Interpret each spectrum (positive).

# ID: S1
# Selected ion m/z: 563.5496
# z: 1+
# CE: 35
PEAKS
mz:57.0706 | relInt:17 | ion:C4H9+
mz:69.0705 | relInt:61 | ion:C5H9+
mz:71.0861 | relInt:29 | ion:C5H11+
mz:81.0703 | relInt:50 | ion:C6H9+
mz:83.0860 | relInt:90 | ion:C6H11+
mz:85.1016 | relInt:20 | ion:C6H13+
mz:95.0858 | relInt:57 | ion:C7H11+
mz:97.0651 | relInt:29 | ion:C6H9O+
mz:97.1015 | relInt:100 | ion:C7H13+
mz:100.0760 | relInt:35 | ion:C5H10NO+
mz:107.0858 | relInt:26 | ion:C8H11+
mz:109.1013 | relInt:42 | ion:C8H13+
mz:111.0805 | relInt:31 | ion:C7H11O+
mz:111.1169 | relInt:53 | ion:C8H15+
mz:114.0914 | relInt:43 | ion:C6H12NO+
mz:121.1012 | relInt:45 | ion:C9H13+
mz:123.1168 | relInt:20 | ion:C9H15+
mz:125.0960 | relInt:23 | ion:C8H13O+
mz:125.1323 | relInt:18 | ion:C9H17+
mz:128.1069 | relInt:23 | ion:C7H14NO+
mz:135.1167 | relInt:58 | ion:C10H15+
mz:139.1115 | relInt:22 | ion:C9H15O+
mz:149.1322 | relInt:50 | ion:C11H17+
mz:163.1477 | relInt:29 | ion:C12H19+
mz:177.1633 | relInt:19 | ion:C13H21+
mz:247.2416 | relInt:62 | ion:C18H31+
mz:265.2520 | relInt:38 | ion:C18H33O+
mz:282.2784 | relInt:55 | ion:C18H36NO+
-> Probably FA 18:1 amide, C18H35NO, as [2M+H]+. This ion alone may not settle the call. Retention time: 91 s.

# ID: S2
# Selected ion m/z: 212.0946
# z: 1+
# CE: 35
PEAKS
mz:58.0659 | relInt:1 | ion:C3H8N+
mz:72.0813 | relInt:2 | ion:C4H10N+
mz:90.0917 | relInt:6 | ion:C4H12NO+
mz:123.0111 | relInt:5 | ion:C3H7O3S+ (C4H11NO lost)
mz:168.0687 | relInt:3 | ion:C5H14NO3S+ (C2H4O lost)
mz:212.0947 | relInt:100 | ion:C7H18NO4S+ precursor
-> Ion formula C7H18NO4S+; adduct and structure open. Class: Organic sulfonic acids and derivatives. Retention time: 142 s.
Chance of each structure for C7H17NO4S [M+H]+: 30% C[N+](C)(CCO)CCCS(=O)(=O)[O-]; 70% other

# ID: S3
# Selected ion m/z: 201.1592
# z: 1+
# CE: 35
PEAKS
mz:81.0704 | relInt:4 | ion:C6H9+
mz:93.0702 | relInt:3
mz:97.1015 | relInt:5 | ion:C7H13+
mz:111.1170 | relInt:3
mz:121.1012 | relInt:27 | ion:C9H13+ (CH8N2O2 lost)
mz:138.1275 | relInt:14 | ion:C9H16N+ (CH5NO2 lost)
mz:139.1116 | relInt:21 | ion:C9H15O+ (CH6N2O lost)
mz:149.0959 | relInt:9
mz:156.1380 | relInt:17 | ion:C9H18NO+ (CH3NO lost)
mz:166.1224 | relInt:10 | ion:C10H16NO+ (H2O + NH3 lost)
mz:167.1065 | relInt:4
mz:184.1330 | relInt:100 | ion:C10H18NO2+ (NH3 lost)
-> [M+H]+ of C10H20N2O2; best candidate, uncertain: decanediamide, NC(=O)CCCCCCCCC(N)=O. Class: Fatty Acyls. Retention time: 118 s.
Chance of each structure for C10H20N2O2 [M+H]+: 63% decanediamide, NC(=O)CCCCCCCCC(N)=O; 3% 2-methylnonanediamide, CC(CCCCCCC(N)=O)C(N)=O; 34% other

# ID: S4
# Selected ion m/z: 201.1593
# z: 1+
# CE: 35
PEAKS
mz:81.0704 | relInt:3
mz:93.0702 | relInt:3
mz:97.1015 | relInt:4 | ion:C7H13+
mz:121.1011 | relInt:23 | ion:C9H13+ (CH8N2O2 lost)
mz:138.1275 | relInt:13 | ion:C9H16N+ (CH5NO2 lost)
mz:139.1115 | relInt:19 | ion:C9H15O+ (CH6N2O lost)
mz:149.0959 | relInt:9
mz:156.1381 | relInt:17 | ion:C9H18NO+ (CH3NO lost)
mz:166.1221 | relInt:7 | ion:C10H16NO+ (H2O + NH3 lost)
mz:167.1063 | relInt:4
mz:184.1330 | relInt:100 | ion:C10H18NO2+ (NH3 lost)
-> [M+H]+ of C10H20N2O2; best candidate, uncertain: decanediamide, NC(=O)CCCCCCCCC(N)=O. Retention time: 142 s.
Chance of each structure for C10H20N2O2 [M+H]+: 63% decanediamide, NC(=O)CCCCCCCCC(N)=O; 3% 2-methylnonanediamide, CC(CCCCCCC(N)=O)C(N)=O; 34% other

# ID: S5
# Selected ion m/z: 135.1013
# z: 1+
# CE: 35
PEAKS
mz:59.0498 | relInt:51 | ion:C3H7O+ (C3H8O2 lost)
mz:73.0654 | relInt:100 | ion:C4H9O+ from *CCOCC
mz:88.0582 | relInt:5
mz:89.0601 | relInt:19 | ion:C4H9O2+ (C2H6O lost)
mz:107.0859 | relInt:3
-> [M+H]+ of C6H14O3, probably 2-(2-Ethoxyethoxy)ethanol, CCOCCOCCO. Class: Organooxygen compounds. Retention time: 121 s.
Chance of each structure for C6H14O3 [M+H]+: 79% 2-(2-Ethoxyethoxy)ethanol, CCOCCOCCO; 21% other

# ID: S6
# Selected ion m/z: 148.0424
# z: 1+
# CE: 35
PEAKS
mz:73.0657 | relInt:30 | ion:C4H9O+ (CHNOS lost)
mz:88.0402 | relInt:100 | ion:C3H6NO2+ (C2H4S lost)
mz:88.9693 | relInt:32 | ion:C2HO2S+ (C3H9N lost)
mz:88.9870 | relInt:32
mz:93.0355 | relInt:33
mz:98.9278 | relInt:31
mz:104.0535 | relInt:71 | ion:C4H10NS+ (CO2 lost)
mz:132.1022 | relInt:42
mz:133.0124 | relInt:37
mz:133.0322 | relInt:51
-> Best ion formula, uncertain: C5H10NO2S+. Retention time: 140 s.

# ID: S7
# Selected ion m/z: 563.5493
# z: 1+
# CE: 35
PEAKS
mz:57.0706 | relInt:19 | ion:C4H9+
mz:69.0705 | relInt:59 | ion:C5H9+
mz:71.0861 | relInt:28 | ion:C5H11+
mz:81.0703 | relInt:50 | ion:C6H9+
mz:83.0860 | relInt:100 | ion:C6H11+
mz:85.1016 | relInt:23 | ion:C6H13+
mz:93.0702 | relInt:21 | ion:C7H9+
mz:95.0858 | relInt:58 | ion:C7H11+
mz:97.0652 | relInt:31 | ion:C6H9O+
mz:97.1015 | relInt:100 | ion:C7H13+
mz:100.0760 | relInt:39 | ion:C5H10NO+
mz:107.0858 | relInt:28 | ion:C8H11+
mz:109.1013 | relInt:44 | ion:C8H13+
mz:111.0807 | relInt:36 | ion:C7H11O+
mz:111.1170 | relInt:58 | ion:C8H15+
mz:114.0915 | relInt:49 | ion:C6H12NO+
mz:121.1013 | relInt:50 | ion:C9H13+
mz:123.1168 | relInt:22 | ion:C9H15+
mz:125.0961 | relInt:28 | ion:C8H13O+
mz:128.1069 | relInt:29 | ion:C7H14NO+
mz:135.1167 | relInt:67 | ion:C10H15+
mz:139.1117 | relInt:23 | ion:C9H15O+
mz:149.1323 | relInt:51 | ion:C11H17+
mz:163.1478 | relInt:36 | ion:C12H19+
mz:177.1636 | relInt:18 | ion:C13H21+
mz:247.2415 | relInt:69 | ion:C18H31+
mz:265.2523 | relInt:39 | ion:C18H33O+
mz:282.2785 | relInt:61 | ion:C18H36NO+
-> Ion formula C36H71N2O2+; adduct and structure open. This scan alone may not settle the call. Retention time: 114 s.

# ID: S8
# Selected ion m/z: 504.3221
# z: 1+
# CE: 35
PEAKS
mz:57.0706 | relInt:5 | ion:C4H9+
mz:263.0459 | relInt:10 | ion:C13H12O4P+
mz:319.1087 | relInt:46 | ion:C17H20O4P+
mz:375.1711 | relInt:100 | ion:C21H28O4P+
mz:431.2337 | relInt:6 | ion:C25H36O4P+ (C4H11N lost)
-> [M+NH4]+ of C29H43O4P; best candidate, uncertain: CC(C)(C)c1cc2c(c(C(C)(C)C)c1)OP(=O)(O)Oc1c(cc(C(C)(C)C)cc1C(C)(C)C)C2. Retention time: 130 s.
Chance of each structure for C29H43O4P [M+NH4]+: 62% CC(C)(C)c1cc2c(c(C(C)(C)C)c1)OP(=O)(O)Oc1c(cc(C(C)(C)C)cc1C(C)(C)C)C2; 38% other

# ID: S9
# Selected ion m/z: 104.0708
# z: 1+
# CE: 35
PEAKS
mz:50.9593 | relInt:5
mz:57.0343 | relInt:14 | ion:C3H5O+ (CH5NO lost)
mz:82.9029 | relInt:7
mz:86.0605 | relInt:100 | ion:C4H8NO+ (H2O lost)
mz:104.0708 | relInt:98 | ion:C4H10NO2+ precursor
-> [M+H]+ of C4H9NO2, probably 3-aminoisobutanoic acid, CC(CN)C(=O)O. This scan alone may not settle the call. Retention time: 100 s.
Chance of each structure for C4H9NO2 [M+H]+: 74% 3-aminoisobutanoic acid, CC(CN)C(=O)O; 26% other

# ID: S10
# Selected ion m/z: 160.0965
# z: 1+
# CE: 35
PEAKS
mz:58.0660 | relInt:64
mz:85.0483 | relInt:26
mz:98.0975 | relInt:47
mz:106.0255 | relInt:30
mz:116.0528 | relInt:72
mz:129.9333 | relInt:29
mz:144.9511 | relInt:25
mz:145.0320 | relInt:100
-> Best ion formula, uncertain: C7H14NO3+. This scan alone may not settle the call. Much of the strong signal is not assigned to this ion. Retention time: 152 s.

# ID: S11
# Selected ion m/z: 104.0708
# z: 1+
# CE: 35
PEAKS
mz:57.0342 | relInt:14 | ion:C3H5O+ (CH5NO lost)
mz:58.0658 | relInt:5 | ion:C3H8N+ (CH2O2 lost)
mz:86.0605 | relInt:100 | ion:C4H8NO+ (H2O lost)
mz:104.0709 | relInt:86 | ion:C4H10NO2+ precursor
-> [M+H]+ of C4H9NO2; a weak lead is 3-aminoisobutanoic acid, CC(CN)C(=O)O or something close to it. Retention time: 146 s.
Chance of each structure for C4H9NO2 [M+H]+: 40% 3-aminoisobutanoic acid, CC(CN)C(=O)O; 60% other

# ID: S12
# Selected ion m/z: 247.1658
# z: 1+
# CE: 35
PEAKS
mz:124.0869 | relInt:100 | ion:C6H10N3+
mz:148.0868 | relInt:6 | ion:C8H10N3+ (C4H9N3 lost)
mz:165.1138 | relInt:4
-> Best ion formula, uncertain: C12H19N6+. Retention time: 83 s.

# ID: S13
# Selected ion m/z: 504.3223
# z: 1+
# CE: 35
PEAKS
mz:57.0706 | relInt:4 | ion:C4H9+
mz:263.0457 | relInt:9 | ion:C13H12O4P+
mz:319.1085 | relInt:45 | ion:C17H20O4P+
mz:375.1710 | relInt:100 | ion:C21H28O4P+
mz:431.2337 | relInt:6 | ion:C25H36O4P+ (C4H11N lost)
-> [M+NH4]+ of C29H43O4P; best candidate, uncertain: CC(C)(C)c1cc2c(c(C(C)(C)C)c1)OP(=O)(O)Oc1c(cc(C(C)(C)C)cc1C(C)(C)C)C2. Retention time: 103 s.
Chance of each structure for C29H43O4P [M+NH4]+: 62% CC(C)(C)c1cc2c(c(C(C)(C)C)c1)OP(=O)(O)Oc1c(cc(C(C)(C)C)cc1C(C)(C)C)C2; 38% other

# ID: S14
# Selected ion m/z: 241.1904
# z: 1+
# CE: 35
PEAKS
mz:79.0546 | relInt:7 | ion:C6H7+
mz:81.0704 | relInt:10 | ion:C6H9+
mz:83.0862 | relInt:6 | ion:C6H11+
mz:91.0547 | relInt:9 | ion:C7H7+
mz:93.0700 | relInt:12 | ion:C7H9+
mz:95.0859 | relInt:11 | ion:C7H11+
mz:97.0651 | relInt:14 | ion:C6H9O+
mz:105.0700 | relInt:10 | ion:C8H9+
mz:107.0858 | relInt:10 | ion:C8H11+
mz:109.0650 | relInt:7 | ion:C7H9O+
mz:111.0442 | relInt:13 | ion:C6H7O2+
mz:111.0810 | relInt:6 | ion:C7H11O+
mz:119.0856 | relInt:11 | ion:C9H11+
mz:121.1011 | relInt:10 | ion:C9H13+
mz:123.0804 | relInt:24 | ion:C8H11O+
mz:129.0700 | relInt:8 | ion:C10H9+
mz:133.1010 | relInt:14 | ion:C10H13+
mz:145.1012 | relInt:5 | ion:C11H13+ (C2H12N2O2 lost)
mz:147.1165 | relInt:29 | ion:C11H15+ (C2H10N2O2 lost)
mz:161.1321 | relInt:89 | ion:C12H17+ (CH8N2O2 lost)
mz:171.1164 | relInt:67
mz:179.1429 | relInt:44 | ion:C12H19O+ (CH6N2O lost)
mz:189.1271 | relInt:100
mz:196.1685 | relInt:6
mz:206.1540 | relInt:6 | ion:C13H20NO+ (H2O + NH3 lost)
mz:207.1376 | relInt:100
mz:224.1642 | relInt:18 | ion:C13H22NO2+ (NH3 lost)
mz:225.1480 | relInt:6
-> Best ion formula, uncertain: C13H25N2O2+. This spectrum alone may not be enough to confirm it. Retention time: 115 s.

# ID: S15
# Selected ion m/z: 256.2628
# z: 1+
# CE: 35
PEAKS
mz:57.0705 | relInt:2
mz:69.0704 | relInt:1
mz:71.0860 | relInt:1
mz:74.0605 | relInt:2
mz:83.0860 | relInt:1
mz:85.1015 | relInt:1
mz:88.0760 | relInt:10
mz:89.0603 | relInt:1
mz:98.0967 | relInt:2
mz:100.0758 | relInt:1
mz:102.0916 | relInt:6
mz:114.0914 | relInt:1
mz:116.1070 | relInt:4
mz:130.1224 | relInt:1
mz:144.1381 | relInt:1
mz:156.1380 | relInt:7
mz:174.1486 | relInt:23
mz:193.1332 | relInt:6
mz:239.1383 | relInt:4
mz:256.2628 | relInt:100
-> Ion formula C16H34NO+; adduct and structure open. Retention time: 143 s.

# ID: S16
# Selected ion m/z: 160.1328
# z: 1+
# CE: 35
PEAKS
mz:58.0659 | relInt:75 | ion:C3H8N+
mz:71.0861 | relInt:12 | ion:C5H11+ (C3H7NO2 lost)
mz:73.0115 | relInt:25
mz:86.9909 | relInt:29
mz:88.0403 | relInt:13 | ion:C3H6NO2+ (C5H12 lost)
mz:94.0429 | relInt:13
mz:98.0966 | relInt:83 | ion:C6H12N+ (C2H6O2 lost)
mz:99.0272 | relInt:24
mz:105.0012 | relInt:25
mz:116.0535 | relInt:44
mz:116.1080 | relInt:42 | ion:C6H14NO+ (C2H4O lost)
mz:144.1026 | relInt:64 | ion:C7H14NO2+ (CH4 lost)
mz:145.0316 | relInt:100
-> Ion formula C8H18NO2+; adduct and structure open. This scan alone may not settle the call. Retention time: 127 s.

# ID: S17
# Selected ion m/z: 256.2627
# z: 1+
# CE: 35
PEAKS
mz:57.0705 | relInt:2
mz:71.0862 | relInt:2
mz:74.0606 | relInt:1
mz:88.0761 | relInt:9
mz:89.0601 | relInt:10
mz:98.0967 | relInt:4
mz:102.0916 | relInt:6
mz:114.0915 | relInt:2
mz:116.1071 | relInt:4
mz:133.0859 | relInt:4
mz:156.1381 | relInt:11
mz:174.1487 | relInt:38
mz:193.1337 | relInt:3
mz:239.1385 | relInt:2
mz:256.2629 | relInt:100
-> Ion formula C16H34NO+; adduct and structure open. Retention time: 117 s.

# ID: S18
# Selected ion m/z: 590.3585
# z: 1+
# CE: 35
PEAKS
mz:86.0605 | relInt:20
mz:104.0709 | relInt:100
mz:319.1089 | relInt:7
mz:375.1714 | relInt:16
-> Ranked ion formulas (unconfirmed): C33H53NO6P+, score 0.79. Assuming C33H53NO6P+: assigned ions: 375.1714 C21H28O4P+, 319.1089 C17H20O4P+, 104.0709 C4H10NO2+, 86.0605 C4H8NO+. Retention time: 82 s.

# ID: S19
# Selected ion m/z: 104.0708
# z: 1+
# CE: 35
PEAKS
mz:57.0342 | relInt:22 | ion:C3H5O+ (CH5NO lost)
mz:58.0658 | relInt:6 | ion:C3H8N+ (CH2O2 lost)
mz:86.0605 | relInt:100 | ion:C4H8NO+ (H2O lost)
mz:104.0708 | relInt:81 | ion:C4H10NO2+ precursor
-> [M+H]+ of C4H9NO2; a weak lead is 3-aminoisobutanoic acid, CC(CN)C(=O)O or something close to it. Retention time: 124 s.
Chance of each structure for C4H9NO2 [M+H]+: 40% 3-aminoisobutanoic acid, CC(CN)C(=O)O; 60% other

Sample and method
Organism or sample type: Mus musculus
MS platform: Thermo Q Exactive Orbitrap
Run details: material: fetal brain; time: embryonic day 15; genotype: wild type dam; health: normal pregnancy (euglycemic); treatment: 13C-glucose infusion of dam for 3 hours; chromatography: HILIC; SeQuant ZIC-HILIC (150 x 2.1mm,5um)
Dataset: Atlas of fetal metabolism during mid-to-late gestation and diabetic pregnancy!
